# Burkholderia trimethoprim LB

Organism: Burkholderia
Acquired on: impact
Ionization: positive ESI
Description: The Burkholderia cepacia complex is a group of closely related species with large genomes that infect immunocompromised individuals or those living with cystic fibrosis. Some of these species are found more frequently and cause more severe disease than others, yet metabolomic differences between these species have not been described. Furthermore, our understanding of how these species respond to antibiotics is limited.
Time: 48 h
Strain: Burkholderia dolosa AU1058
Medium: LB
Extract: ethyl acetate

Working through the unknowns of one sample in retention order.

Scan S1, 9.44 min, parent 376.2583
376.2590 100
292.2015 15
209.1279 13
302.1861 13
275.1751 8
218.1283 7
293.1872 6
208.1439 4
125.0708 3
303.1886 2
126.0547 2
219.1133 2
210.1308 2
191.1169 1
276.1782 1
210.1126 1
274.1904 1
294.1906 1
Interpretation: [M+H]+ of C21H33N3O3, probably CC(C)(C)C(=O)Nc1cc(NC(=O)C(C)(C)C)cc(NC(=O)C(C)(C)C)c1. Confidence 0.71.
Ranked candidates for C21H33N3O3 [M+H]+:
CC(C)(C)C(=O)Nc1cc(NC(=O)C(C)(C)C)cc(NC(=O)C(C)(C)C)c1 (71%)
other (29%)
Fragment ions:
125.0708: C6H9N2O+
126.0547: C6H8NO2+
191.1169: C11H15N2O+ loss of C10H19NO2
208.1439: C11H18N3O+ loss of C10H16O2
209.1279: C11H17N2O2+ loss of C10H17NO
210.1126: C11H16NO3+ loss of C10H18N2
218.1283: C12H16N3O+ loss of C9H18O2
274.1904: C16H24N3O+ loss of C5H10O2
275.1751: C16H23N2O2+ from *c1cc(NC(=O)C(C)(C)C)cc(NC(=O)C(C)(C)C)c1
292.2015: C16H26N3O2+ from *Nc1cc(NC(=O)C(C)(C)C)cc(NC(=O)C(C)(C)C)c1
376.2590: C21H34N3O3+ precursor

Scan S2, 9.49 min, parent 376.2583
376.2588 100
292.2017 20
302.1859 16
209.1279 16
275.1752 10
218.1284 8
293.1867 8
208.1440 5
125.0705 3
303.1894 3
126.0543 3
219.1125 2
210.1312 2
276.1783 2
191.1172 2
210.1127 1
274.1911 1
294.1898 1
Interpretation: [M+H]+ of C21H33N3O3, probably CC(C)(C)C(=O)Nc1cc(NC(=O)C(C)(C)C)cc(NC(=O)C(C)(C)C)c1. Confidence 0.71.
Ranked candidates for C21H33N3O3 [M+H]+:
CC(C)(C)C(=O)Nc1cc(NC(=O)C(C)(C)C)cc(NC(=O)C(C)(C)C)c1 (71%)
other (29%)
Fragment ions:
125.0705: C6H9N2O+
126.0543: C6H8NO2+
191.1172: C11H15N2O+ loss of C10H19NO2
208.1440: C11H18N3O+ loss of C10H16O2
209.1279: C11H17N2O2+ loss of C10H17NO
210.1127: C11H16NO3+ loss of C10H18N2
218.1284: C12H16N3O+ loss of C9H18O2
219.1125: C12H15N2O2+ loss of C9H19NO
274.1911: C16H24N3O+ loss of C5H10O2
275.1752: C16H23N2O2+ from *c1cc(NC(=O)C(C)(C)C)cc(NC(=O)C(C)(C)C)c1
292.2017: C16H26N3O2+ from *Nc1cc(NC(=O)C(C)(C)C)cc(NC(=O)C(C)(C)C)c1
302.1859: C17H24N3O2+ loss of C4H10O
376.2588: C21H34N3O3+ precursor

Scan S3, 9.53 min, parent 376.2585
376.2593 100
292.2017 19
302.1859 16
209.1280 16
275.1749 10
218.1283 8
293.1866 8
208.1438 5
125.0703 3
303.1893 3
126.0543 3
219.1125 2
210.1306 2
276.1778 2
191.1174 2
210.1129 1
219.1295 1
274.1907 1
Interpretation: [M+H]+ of C21H33N3O3, probably CC(C)(C)C(=O)Nc1cc(NC(=O)C(C)(C)C)cc(NC(=O)C(C)(C)C)c1. Confidence 0.71.
Ranked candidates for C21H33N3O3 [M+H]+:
CC(C)(C)C(=O)Nc1cc(NC(=O)C(C)(C)C)cc(NC(=O)C(C)(C)C)c1 (71%)
other (29%)
Fragment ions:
125.0703: C6H9N2O+
126.0543: C6H8NO2+
191.1174: C11H15N2O+ loss of C10H19NO2
208.1438: C11H18N3O+ loss of C10H16O2
209.1280: C11H17N2O2+ loss of C10H17NO
218.1283: C12H16N3O+ loss of C9H18O2
219.1125: C12H15N2O2+ loss of C9H19NO
274.1907: C16H24N3O+ loss of C5H10O2
275.1749: C16H23N2O2+ from *c1cc(NC(=O)C(C)(C)C)cc(NC(=O)C(C)(C)C)c1
292.2017: C16H26N3O2+ from *Nc1cc(NC(=O)C(C)(C)C)cc(NC(=O)C(C)(C)C)c1
302.1859: C17H24N3O2+ loss of C4H10O
376.2593: C21H34N3O3+ precursor

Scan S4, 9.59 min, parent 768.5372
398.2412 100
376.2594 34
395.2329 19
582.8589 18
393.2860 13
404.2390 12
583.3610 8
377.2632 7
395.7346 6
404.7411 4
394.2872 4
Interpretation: Tentatively CC(C)(C)C(=O)Nc1cc(NC(=O)C(C)(C)C)cc(NC(=O)C(C)(C)C)c1 (C21H33N3O3, [2M+NH4]+). This ion alone may not settle the call. Confidence 0.62.
Fragment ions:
398.2412: C23H32N3O3+
583.3610: C31H47N6O5+ loss of C11H23NO

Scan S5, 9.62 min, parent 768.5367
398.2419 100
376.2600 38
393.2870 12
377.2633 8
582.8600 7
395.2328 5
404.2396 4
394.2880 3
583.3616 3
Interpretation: C42H70N7O6+; most likely C21H33N3O3 as [2M+NH4]+. No structure assigned. This ion alone may not settle the call. Confidence 0.71.
Fragment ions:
393.2870: C26H37N2O+
398.2419: C23H32N3O3+

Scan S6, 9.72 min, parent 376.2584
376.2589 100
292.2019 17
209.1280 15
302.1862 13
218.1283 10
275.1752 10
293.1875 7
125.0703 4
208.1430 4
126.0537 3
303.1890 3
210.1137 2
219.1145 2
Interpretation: [M+H]+ of C21H33N3O3, probably CC(C)(C)C(=O)Nc1cc(NC(=O)C(C)(C)C)cc(NC(=O)C(C)(C)C)c1. Confidence 0.71.
Ranked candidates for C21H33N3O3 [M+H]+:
CC(C)(C)C(=O)Nc1cc(NC(=O)C(C)(C)C)cc(NC(=O)C(C)(C)C)c1 (71%)
other (29%)
Fragment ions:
125.0703: C6H9N2O+
126.0537: C6H8NO2+
208.1430: C11H18N3O+ loss of C10H16O2
209.1280: C11H17N2O2+ loss of C10H17NO
218.1283: C12H16N3O+ loss of C9H18O2
275.1752: C16H23N2O2+ from *c1cc(NC(=O)C(C)(C)C)cc(NC(=O)C(C)(C)C)c1
376.2589: C21H34N3O3+ precursor

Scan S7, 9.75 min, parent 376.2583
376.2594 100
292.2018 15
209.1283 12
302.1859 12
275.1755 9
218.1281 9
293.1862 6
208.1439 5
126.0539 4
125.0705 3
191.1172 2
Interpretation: [M+H]+ of C21H33N3O3, probably CC(C)(C)C(=O)Nc1cc(NC(=O)C(C)(C)C)cc(NC(=O)C(C)(C)C)c1. Likely class: Benzene and substituted derivatives. Confidence 0.70.
Ranked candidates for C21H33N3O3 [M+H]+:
CC(C)(C)C(=O)Nc1cc(NC(=O)C(C)(C)C)cc(NC(=O)C(C)(C)C)c1 (70%)
other (30%)
Fragment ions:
125.0705: C6H9N2O+
126.0539: C6H8NO2+
191.1172: C11H15N2O+ loss of C10H19NO2
208.1439: C11H18N3O+ loss of C10H16O2
209.1283: C11H17N2O2+ loss of C10H17NO
218.1281: C12H16N3O+ loss of C9H18O2
275.1755: C16H23N2O2+ from *c1cc(NC(=O)C(C)(C)C)cc(NC(=O)C(C)(C)C)c1
293.1862: C16H25N2O3+ loss of C5H9N
302.1859: C17H24N3O2+ loss of C4H10O
376.2594: C21H34N3O3+ precursor

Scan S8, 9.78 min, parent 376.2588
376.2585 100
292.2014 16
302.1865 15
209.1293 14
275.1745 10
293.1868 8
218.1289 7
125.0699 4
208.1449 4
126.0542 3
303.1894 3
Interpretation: [M+H]+ of C21H33N3O3, probably CC(C)(C)C(=O)Nc1cc(NC(=O)C(C)(C)C)cc(NC(=O)C(C)(C)C)c1. Confidence 0.71.
Ranked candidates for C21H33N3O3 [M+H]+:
CC(C)(C)C(=O)Nc1cc(NC(=O)C(C)(C)C)cc(NC(=O)C(C)(C)C)c1 (71%)
other (29%)
Fragment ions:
125.0699: C6H9N2O+
126.0542: C6H8NO2+
208.1449: C13H20O2+•
275.1745: C16H23N2O2+ from *c1cc(NC(=O)C(C)(C)C)cc(NC(=O)C(C)(C)C)c1
292.2014: C16H26N3O2+ from *Nc1cc(NC(=O)C(C)(C)C)cc(NC(=O)C(C)(C)C)c1
376.2585: C21H34N3O3+ precursor

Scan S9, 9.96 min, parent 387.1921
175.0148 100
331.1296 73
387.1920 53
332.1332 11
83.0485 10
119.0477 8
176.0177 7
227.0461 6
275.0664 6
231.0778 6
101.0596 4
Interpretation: Best ion formula, uncertain: C19H32O6P+. Confidence 0.66.
Ranked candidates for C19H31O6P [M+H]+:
CC(C)(C)c1ccc(OP2(=O)OCC(CO)(CO)CO2)c(C(C)(C)C)c1 (in silico) (18%)
other (82%)
Fragment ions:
83.0485: C5H7O+
101.0596: C5H9O2+
119.0477: C8H7O+
175.0148: C6H8O4P+
227.0461: C10H12O4P+ loss of C9H20O2
231.0778: C10H16O4P+ loss of C9H16O2
275.0664: C11H16O6P+ loss of C8H16
331.1296: C15H24O6P+ loss of C4H8
387.1920: C19H32O6P+ precursor

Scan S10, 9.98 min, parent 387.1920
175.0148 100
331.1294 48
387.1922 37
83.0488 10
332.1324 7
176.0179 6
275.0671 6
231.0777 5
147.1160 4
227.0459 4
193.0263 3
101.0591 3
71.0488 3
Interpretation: Precursor loses C4H8 to 331.1294. Ranked ion formulas (unconfirmed): C24H28NaO3+ (88% of fragment height). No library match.

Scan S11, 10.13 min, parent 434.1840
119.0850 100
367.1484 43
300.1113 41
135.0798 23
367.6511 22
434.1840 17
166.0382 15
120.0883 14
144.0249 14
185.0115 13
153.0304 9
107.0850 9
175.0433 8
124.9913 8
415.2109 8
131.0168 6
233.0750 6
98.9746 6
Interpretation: Low-mass fragments fit 119.0850 C9H11+, 107.0850 C8H11+. No formula scored well. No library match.

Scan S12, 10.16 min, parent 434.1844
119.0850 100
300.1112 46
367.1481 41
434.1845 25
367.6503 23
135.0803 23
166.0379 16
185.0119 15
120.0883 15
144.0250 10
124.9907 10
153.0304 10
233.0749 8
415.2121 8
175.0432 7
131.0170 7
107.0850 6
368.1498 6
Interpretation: Low-mass fragments fit 135.0803 C9H11O+, 119.0850 C9H11+, 107.0850 C8H11+. No formula scored well. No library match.

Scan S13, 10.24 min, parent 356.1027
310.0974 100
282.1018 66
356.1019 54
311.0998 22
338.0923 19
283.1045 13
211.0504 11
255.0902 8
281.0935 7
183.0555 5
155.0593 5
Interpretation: [M+H]+ of C21H13N3O3; a weak lead is Pityriacitrin B, O=C(O)c1cc2c([nH]c3ccccc32)c(C(=O)c2c[nH]c3ccccc23)n1 or something close to it. Confidence 0.51.
Ranked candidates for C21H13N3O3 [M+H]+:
Pityriacitrin B, O=C(O)c1cc2c([nH]c3ccccc32)c(C(=O)c2c[nH]c3ccccc23)n1 (35%)
O=C(O)c1cc2c([nH]c3ccccc32)c(=O)c(-c2c[nH]c3ccccc23)n1 (10%)
other (55%)
Fragment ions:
155.0593: C10H7N2+
183.0555: C11H7N2O+ loss of C10H7NO2
211.0504: C12H7N2O2+ loss of C9H7NO
255.0902: C18H11N2+ loss of C3H3NO3
282.1018: C19H12N3+ loss of C2H2O3
310.0974: C20H12N3O+ loss of CH2O2
338.0923: C21H12N3O2+ loss of H2O
356.1019: C21H14N3O3+ precursor

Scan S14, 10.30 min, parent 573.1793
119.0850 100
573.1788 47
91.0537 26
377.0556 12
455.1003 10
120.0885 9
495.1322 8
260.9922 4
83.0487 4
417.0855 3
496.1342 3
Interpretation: Low-mass fragments fit 119.0850 C9H11+, 91.0537 C7H7+. Possible markers: 91.0537 (benzyl or tropylium). No formula scored well. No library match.

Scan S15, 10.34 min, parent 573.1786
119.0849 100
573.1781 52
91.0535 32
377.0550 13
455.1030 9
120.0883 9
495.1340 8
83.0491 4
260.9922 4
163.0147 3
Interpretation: Low-mass fragments fit 119.0849 C9H11+, 91.0535 C7H7+. Possible markers: 91.0535 (benzyl or tropylium). No formula scored well. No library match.

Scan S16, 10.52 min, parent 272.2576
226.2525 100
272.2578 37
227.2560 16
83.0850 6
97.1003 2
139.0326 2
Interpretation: [M+H]+ of C16H33NO2; a weak lead is 2-aminohexadecanoic acid, CCCCCCCCCCCCCCC(N)C(=O)O or something close to it. Confidence 0.53.
Ranked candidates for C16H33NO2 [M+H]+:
2-aminohexadecanoic acid, CCCCCCCCCCCCCCC(N)C(=O)O (53%)
other (47%)
Fragment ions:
83.0850: C6H11+ loss of C10H23NO2
226.2525: C15H32N+ loss of CH2O2
272.2578: C16H34NO2+ precursor

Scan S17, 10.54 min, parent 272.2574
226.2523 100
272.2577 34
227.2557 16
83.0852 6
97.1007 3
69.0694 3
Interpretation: [M+H]+ of C16H33NO2; a weak lead is 2-aminohexadecanoic acid, CCCCCCCCCCCCCCC(N)C(=O)O or something close to it. Likely class: Carboxylic acids and derivatives. Confidence 0.53.
Ranked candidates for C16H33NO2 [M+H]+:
2-aminohexadecanoic acid, CCCCCCCCCCCCCCC(N)C(=O)O (53%)
other (47%)
Fragment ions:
83.0852: C6H11+ loss of C10H23NO2
226.2523: C15H32N+ loss of CH2O2
272.2577: C16H34NO2+ precursor

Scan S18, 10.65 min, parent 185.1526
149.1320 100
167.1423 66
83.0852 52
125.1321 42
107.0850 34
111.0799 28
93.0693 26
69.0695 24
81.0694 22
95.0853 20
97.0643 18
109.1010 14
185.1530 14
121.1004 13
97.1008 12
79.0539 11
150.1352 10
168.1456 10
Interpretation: [M+H]+ of C11H20O2; probably delta-Undecalactone, CCCCCCC1CCCC(=O)O1 or a near isomer. Confidence 0.74.
Ranked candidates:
delta-Undecalactone, CCCCCCC1CCCC(=O)O1 as [M+H]+ (24%)
3S-hydroxy-undecanoic acid, CCCCCCCCC(O)CC(=O)O as [M+H-H2O]+ (5%)
gamma-Undecalactone, CCCCCCCC1CCC(=O)O1 as [M+H]+ (5%)
CCCCCCC1(C)CCC(=O)O1 as [M+H]+ (4%)
other (62%)
Fragment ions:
69.0695: C5H9+ loss of C6H12O2
79.0539: C6H7+ loss of C5H14O2
81.0694: C6H9+ loss of C5H12O2
83.0852: C6H11+ loss of C5H10O2
93.0693: C7H9+ loss of C4H12O2
95.0853: C7H11+ loss of C4H10O2
97.0643: C6H9O+ loss of C5H12O
97.1008: C7H13+ loss of C4H8O2
107.0850: C8H11+ loss of C3H10O2
109.1010: C8H13+ loss of C3H8O2
111.0799: C7H11O+ loss of C4H10O
121.1004: C9H13+ loss of C2H8O2
125.1321: C9H17+ loss of C2H4O2
149.1320: C11H17+ loss of 2 H2O
167.1423: C11H19O+ loss of H2O
185.1530: C11H21O2+ precursor

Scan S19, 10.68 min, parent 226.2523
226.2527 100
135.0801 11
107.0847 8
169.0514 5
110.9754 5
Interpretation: Composition C15H32N+; not identified further. This scan alone may not settle the call.

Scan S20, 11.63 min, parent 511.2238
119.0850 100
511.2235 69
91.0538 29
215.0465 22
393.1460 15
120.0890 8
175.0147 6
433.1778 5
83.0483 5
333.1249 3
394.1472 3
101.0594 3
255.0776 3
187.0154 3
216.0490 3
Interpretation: Best ion formula, uncertain: C29H36O6P+. Confidence 0.78.
Ranked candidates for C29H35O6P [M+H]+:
CC(C)(c1ccccc1)c1ccc(OP2(=O)OCC(CO)(CO)CO2)c(C(C)(C)c2ccccc2)c1 (in silico) (10%)
other (90%)
Fragment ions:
83.0483: C5H7O+
91.0538: C7H7+
119.0850: C9H11+
175.0147: C6H8O4P+
215.0465: C9H12O4P+
433.1778: C23H30O6P+ loss of C6H6
511.2235: C29H36O6P+ precursor

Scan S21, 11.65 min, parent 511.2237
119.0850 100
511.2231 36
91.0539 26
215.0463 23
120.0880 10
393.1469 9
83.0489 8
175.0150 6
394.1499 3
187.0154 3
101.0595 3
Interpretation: Best ion formula, uncertain: C29H36O6P+. This scan alone may not settle the call. Confidence 0.76.
Fragment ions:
83.0489: C5H7O+
91.0539: C7H7+
119.0850: C9H11+
175.0150: C6H8O4P+
215.0463: C9H12O4P+
511.2231: C29H36O6P+ precursor

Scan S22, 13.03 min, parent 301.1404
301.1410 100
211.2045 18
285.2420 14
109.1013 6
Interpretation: Best ion formula, uncertain: C16H22NaO4+. This scan alone may not settle the call.

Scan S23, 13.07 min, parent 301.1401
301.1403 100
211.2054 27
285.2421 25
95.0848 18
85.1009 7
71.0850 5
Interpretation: Best ion formula, uncertain: C16H22NaO4+. This scan alone may not settle the call.

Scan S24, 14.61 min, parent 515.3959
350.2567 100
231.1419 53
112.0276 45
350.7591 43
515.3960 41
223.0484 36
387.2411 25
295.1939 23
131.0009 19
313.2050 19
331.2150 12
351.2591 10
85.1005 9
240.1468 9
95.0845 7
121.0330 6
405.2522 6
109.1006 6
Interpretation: Low-mass fragments fit 109.1006 C8H13+, 95.0845 C7H11+, 85.1005 C6H13+. No formula scored well. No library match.

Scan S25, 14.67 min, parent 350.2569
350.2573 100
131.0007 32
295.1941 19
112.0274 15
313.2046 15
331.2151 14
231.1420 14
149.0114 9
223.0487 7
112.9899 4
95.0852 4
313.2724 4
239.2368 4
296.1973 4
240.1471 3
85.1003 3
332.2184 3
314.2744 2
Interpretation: Low-mass fragments fit 95.0852 C7H11+, 85.1003 C6H13+. No formula scored well. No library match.
